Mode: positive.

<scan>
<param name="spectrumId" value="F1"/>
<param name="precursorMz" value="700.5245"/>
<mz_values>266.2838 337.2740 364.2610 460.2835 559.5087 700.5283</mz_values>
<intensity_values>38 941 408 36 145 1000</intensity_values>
<assignment>"C18H36N+" "C21H37O3+" "" "" "C37H67O3+ (loss of C2H8NO4P)" "C39H75NO7P+ (precursor)"</assignment>
</scan>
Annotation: A weak lead: PE O-34:3, C39H74NO7P, [M+H]+. RT 6.8 min.

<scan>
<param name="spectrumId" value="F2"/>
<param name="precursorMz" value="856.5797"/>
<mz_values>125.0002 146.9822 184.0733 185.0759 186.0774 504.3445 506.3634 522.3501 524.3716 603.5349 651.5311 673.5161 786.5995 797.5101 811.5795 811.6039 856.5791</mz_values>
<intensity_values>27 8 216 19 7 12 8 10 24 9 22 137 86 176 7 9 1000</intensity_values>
<assignment>"" "" "" "" "" "" "" "" "" "" "" "" "" "C45H75NaO8P+ (loss of C3H9N)" "" "" "C48H84NNaO8P+ (precursor)"</assignment>
</scan>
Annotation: Best ion formula, uncertain: C48H84NNaO8P+. Class: Glycerophospholipids. This scan alone may not settle the call. RT 6.9 min.

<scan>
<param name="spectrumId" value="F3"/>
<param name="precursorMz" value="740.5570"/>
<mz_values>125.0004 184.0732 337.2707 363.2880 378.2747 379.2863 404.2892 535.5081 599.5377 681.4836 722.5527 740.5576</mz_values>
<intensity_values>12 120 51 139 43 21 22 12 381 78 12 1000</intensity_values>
<assignment>"" "C5H15NO4P+" "C21H37O3+" "C23H39O3+" "C19H41NO4P+" "" "C21H43NO4P+" "" "C40H71O3+ (loss of C2H8NO4P)" "C39H70O7P+ (loss of C3H9N)" "" "C42H79NO7P+ (precursor)"</assignment>
</scan>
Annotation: Best ion formula, uncertain: C42H79NO7P+. This scan alone may not settle the call. RT 7.1 min.

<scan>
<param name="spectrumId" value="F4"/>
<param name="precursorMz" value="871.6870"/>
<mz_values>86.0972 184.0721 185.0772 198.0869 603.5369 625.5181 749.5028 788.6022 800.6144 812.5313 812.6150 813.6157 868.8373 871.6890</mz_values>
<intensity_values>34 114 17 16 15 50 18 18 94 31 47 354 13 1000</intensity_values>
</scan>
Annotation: Mass differences fit C3H9N to 812.6150. Low-mass fragments fit 86.0972 C5H12N+. No formula scored well. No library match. RT 7.1 min.

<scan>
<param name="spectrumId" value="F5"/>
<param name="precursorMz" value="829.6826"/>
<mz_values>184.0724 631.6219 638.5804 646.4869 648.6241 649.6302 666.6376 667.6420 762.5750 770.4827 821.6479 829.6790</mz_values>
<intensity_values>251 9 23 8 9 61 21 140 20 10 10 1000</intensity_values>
<assignment>"C5H15NO4P+" "" "" "" "" "C46H81O+ (loss of CH13N2O6P)" "C42H84NO4+ (loss of C5H10NO3P)" "" "" "" "" "C47H94N2O7P+ (precursor)"</assignment>
</scan>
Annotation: A weak lead: SM 42:2;O3, C47H93N2O7P, [M+H]+. RT 7.6 min.

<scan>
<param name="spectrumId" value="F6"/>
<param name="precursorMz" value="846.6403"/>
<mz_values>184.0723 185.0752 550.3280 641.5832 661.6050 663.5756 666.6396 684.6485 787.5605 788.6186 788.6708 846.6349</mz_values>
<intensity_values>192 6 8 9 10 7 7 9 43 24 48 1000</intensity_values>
<assignment>"" "" "C28H50NNaO6P+" "" "" "" "" "" "C45H81NaO7P+ (loss of C3H9N)" "" "" "C48H90NNaO7P+ (precursor)"</assignment>
</scan>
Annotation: Best ion formula, uncertain: C48H90NNaO7P+. This scan alone may not settle the call. RT 7.8 min.

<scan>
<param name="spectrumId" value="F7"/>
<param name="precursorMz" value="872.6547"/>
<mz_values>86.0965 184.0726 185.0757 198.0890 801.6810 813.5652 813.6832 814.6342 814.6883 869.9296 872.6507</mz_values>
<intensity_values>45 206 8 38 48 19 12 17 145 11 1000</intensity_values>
<assignment>"C5H12N+" "" "" "" "" "" "" "" "" "" "C50H92NNaO7P+ (precursor)"</assignment>
</scan>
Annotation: Best ion formula, uncertain: C50H92NNaO7P+. RT 7.8 min.

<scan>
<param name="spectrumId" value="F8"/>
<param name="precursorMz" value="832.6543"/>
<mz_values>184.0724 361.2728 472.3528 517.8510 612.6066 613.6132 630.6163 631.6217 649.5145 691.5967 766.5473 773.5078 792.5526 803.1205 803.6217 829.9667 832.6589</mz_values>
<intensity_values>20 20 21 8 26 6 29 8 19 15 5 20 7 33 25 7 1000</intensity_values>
<assignment>"" "" "" "" "" "" "" "" "" "" "" "" "" "" "C47H89NaO6P+ (loss of CH3N)" "" "C48H92NNaO6P+ (precursor)"</assignment>
</scan>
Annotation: The ion is C48H92NNaO6P+. This ion alone may not settle the call. RT 8.0 min.

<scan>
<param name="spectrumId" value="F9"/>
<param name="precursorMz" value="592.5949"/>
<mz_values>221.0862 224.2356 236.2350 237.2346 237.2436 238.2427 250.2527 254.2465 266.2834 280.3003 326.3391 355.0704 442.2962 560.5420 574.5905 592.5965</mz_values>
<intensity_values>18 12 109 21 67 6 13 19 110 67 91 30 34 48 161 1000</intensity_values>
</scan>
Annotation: Best ion formula, uncertain: C39H76NO2+. The selected precursor is its M+2 isotope peak. RT 8.3 min.

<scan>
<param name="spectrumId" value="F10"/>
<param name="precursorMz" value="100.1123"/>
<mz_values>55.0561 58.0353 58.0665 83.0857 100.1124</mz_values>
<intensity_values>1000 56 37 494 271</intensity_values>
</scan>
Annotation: The ion is C6H14N+. This scan alone may not settle the call. Much of the strong signal is not assigned to this ion. RT 8.8 min.

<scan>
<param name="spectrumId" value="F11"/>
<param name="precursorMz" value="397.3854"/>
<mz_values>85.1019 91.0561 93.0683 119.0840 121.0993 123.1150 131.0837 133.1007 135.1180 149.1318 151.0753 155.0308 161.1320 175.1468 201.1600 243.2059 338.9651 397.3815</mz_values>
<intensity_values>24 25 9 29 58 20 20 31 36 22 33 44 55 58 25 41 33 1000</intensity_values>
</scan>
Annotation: Low-mass fragments fit 161.1320 C12H17+, 149.1318 C11H17+, 133.1007 C10H13+, 85.1019 C6H13+. No formula scored well. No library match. RT 8.9 min.

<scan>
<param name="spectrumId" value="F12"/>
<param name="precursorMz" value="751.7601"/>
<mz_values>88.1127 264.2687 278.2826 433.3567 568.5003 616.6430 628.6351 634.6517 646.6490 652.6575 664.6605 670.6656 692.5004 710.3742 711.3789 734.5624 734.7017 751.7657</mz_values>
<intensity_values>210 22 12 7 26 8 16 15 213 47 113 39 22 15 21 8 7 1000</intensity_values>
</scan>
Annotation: Low-mass fragments fit 88.1127 C5H14N+. Candidate ion formulas, none certain: C48H99N2O3+, score 0.09. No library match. RT 9.1 min.

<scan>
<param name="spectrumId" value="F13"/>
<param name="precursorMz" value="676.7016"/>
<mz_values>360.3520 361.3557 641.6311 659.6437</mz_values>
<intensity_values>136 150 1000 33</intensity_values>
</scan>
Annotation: Reads as inorganic or metal-containing ion. RT 9.3 min.

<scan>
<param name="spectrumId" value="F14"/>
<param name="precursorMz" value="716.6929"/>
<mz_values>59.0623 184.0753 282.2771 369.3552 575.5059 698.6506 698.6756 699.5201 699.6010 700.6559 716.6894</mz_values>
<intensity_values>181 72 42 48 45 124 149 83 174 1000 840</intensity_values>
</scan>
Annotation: Candidate ion formulas, none certain: C47H90NO3+, score 0.57. Assuming C47H90NO3+: main product ions: 700.6559 C46H86NO3+, 698.6756 C47H88NO2+, 282.2771 C18H36NO+. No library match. RT 9.3 min.

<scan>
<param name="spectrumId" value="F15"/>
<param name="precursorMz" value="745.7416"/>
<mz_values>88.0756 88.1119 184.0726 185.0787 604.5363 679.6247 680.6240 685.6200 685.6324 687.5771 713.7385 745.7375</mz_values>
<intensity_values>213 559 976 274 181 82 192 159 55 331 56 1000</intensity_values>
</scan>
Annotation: Low-mass fragments fit 88.1119 C5H14N+, 88.0756 C4H10NO+. No formula scored well. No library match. RT 9.3 min.

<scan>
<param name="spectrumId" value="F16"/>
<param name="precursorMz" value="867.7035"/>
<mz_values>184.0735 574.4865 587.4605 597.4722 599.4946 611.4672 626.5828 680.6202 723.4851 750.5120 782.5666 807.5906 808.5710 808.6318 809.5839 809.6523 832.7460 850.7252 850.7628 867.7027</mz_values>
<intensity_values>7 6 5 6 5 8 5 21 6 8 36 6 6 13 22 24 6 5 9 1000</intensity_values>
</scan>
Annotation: Best ion formula, uncertain: C53H96NaO7+. This ion alone may not settle the call. RT 9.4 min.

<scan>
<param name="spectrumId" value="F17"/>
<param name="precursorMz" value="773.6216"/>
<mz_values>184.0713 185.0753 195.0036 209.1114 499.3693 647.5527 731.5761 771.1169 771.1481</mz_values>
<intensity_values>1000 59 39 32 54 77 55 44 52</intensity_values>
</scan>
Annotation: A weak lead: PC O-36:2, C44H86NO7P, [M+H]+. The selected precursor is its M+1 isotope peak. RT 9.5 min.

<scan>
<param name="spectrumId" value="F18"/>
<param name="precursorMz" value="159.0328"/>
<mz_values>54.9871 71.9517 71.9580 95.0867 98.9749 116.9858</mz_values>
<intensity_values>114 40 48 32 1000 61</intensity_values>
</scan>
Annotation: Reads as inorganic or metal-containing ion. RT 9.7 min.

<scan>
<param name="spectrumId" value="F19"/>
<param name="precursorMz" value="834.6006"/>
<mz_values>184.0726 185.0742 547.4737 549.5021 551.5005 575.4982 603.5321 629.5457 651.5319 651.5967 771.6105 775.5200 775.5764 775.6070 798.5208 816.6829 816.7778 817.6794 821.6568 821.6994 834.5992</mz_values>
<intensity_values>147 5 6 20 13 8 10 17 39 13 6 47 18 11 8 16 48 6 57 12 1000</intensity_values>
<assignment>"C5H15NO4P+" "" "" "" "C35H67O4+" "C37H67O4+" "C39H71O4+" "C41H73O4+" "" "" "" "C45H76O8P+ (loss of C3H9N)" "" "" "" "" "" "" "" "" "C48H85NO8P+ (precursor)"</assignment>
</scan>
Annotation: C48H85NO8P+; most likely C48H84NO8P as [M+H]+. No structure assigned. Class: Glycerophospholipids. RT 9.7 min.

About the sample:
Source: Homo sapiens
Preparation in this study: Serum lipid extraction.
Method: LC-QTOF positive mode
Material: serum
Clinical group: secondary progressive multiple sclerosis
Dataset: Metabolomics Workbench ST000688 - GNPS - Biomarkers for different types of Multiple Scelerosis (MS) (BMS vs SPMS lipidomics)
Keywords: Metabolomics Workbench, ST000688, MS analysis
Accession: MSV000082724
